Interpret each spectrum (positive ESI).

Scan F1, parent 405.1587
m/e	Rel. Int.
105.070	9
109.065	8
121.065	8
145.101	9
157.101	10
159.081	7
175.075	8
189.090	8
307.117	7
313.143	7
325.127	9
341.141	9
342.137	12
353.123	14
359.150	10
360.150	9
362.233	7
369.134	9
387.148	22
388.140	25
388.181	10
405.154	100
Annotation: By mass alone: 157.101 C12H13+, 145.101 C11H13+, 121.065 C8H9O+, 105.070 C8H9+. No confident formula. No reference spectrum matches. Eluted at 4.1 min.

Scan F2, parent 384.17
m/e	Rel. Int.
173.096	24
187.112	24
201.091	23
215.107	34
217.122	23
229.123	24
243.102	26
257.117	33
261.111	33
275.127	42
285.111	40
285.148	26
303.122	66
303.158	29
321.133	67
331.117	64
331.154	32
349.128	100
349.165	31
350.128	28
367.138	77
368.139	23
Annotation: Likely calcium adduct ion: CaC18H29N2O3Na+. Eluted at 4.2 min.

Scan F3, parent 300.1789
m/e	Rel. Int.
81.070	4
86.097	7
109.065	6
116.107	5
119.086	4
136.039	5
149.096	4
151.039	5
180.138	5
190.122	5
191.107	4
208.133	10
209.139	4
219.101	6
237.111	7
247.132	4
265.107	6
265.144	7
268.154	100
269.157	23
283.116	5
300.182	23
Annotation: By mass alone: 109.065 C7H9O+, 86.097 C5H12N+. No confident formula. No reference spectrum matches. Eluted at 4.2 min.

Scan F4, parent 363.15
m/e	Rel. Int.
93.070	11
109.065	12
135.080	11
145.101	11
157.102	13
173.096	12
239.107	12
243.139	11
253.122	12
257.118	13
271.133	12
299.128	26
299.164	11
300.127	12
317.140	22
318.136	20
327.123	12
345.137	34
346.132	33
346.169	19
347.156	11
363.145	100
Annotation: Likely calcium adduct ion: CaC15H31O5S+. Eluted at 4.2 min.

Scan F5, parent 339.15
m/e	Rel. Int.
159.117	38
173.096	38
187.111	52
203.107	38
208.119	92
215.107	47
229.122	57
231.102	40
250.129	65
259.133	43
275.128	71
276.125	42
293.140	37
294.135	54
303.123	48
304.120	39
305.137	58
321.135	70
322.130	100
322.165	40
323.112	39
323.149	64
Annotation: Likely metal adduct ion. Eluted at 4.2 min.

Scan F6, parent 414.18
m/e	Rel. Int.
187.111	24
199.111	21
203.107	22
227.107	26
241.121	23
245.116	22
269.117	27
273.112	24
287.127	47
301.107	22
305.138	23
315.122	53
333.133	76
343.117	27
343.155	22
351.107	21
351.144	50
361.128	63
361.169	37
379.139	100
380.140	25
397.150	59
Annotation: Likely metal adduct ion. Eluted at 4.3 min.

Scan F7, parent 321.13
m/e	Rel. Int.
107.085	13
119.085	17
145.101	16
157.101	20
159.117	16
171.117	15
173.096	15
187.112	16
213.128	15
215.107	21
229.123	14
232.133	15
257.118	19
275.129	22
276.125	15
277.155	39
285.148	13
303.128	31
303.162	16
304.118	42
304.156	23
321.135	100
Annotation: By mass alone: 171.117 C13H15+, 159.117 C12H15+, 157.101 C12H13+, 145.101 C11H13+, 119.085 C9H11+, 107.085 C8H11+. No confident formula. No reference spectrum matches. Eluted at 4.3 min.

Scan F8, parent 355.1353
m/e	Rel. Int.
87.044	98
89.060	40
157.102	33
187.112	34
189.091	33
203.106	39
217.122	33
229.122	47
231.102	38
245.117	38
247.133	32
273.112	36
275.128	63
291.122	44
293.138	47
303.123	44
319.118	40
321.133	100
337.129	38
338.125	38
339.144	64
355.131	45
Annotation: Likely metal adduct ion. Eluted at 4.3 min.

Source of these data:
Source given for the study: environmental samples
MS platform: Q Exactive
Preparation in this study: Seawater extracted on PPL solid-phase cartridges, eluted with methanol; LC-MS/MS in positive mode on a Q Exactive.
Method: positive mode
Extract: PPL solid-phase extraction
Material: seawater dissolved organic matter
Title: Marine DOM Hawaii K-Bay Survey
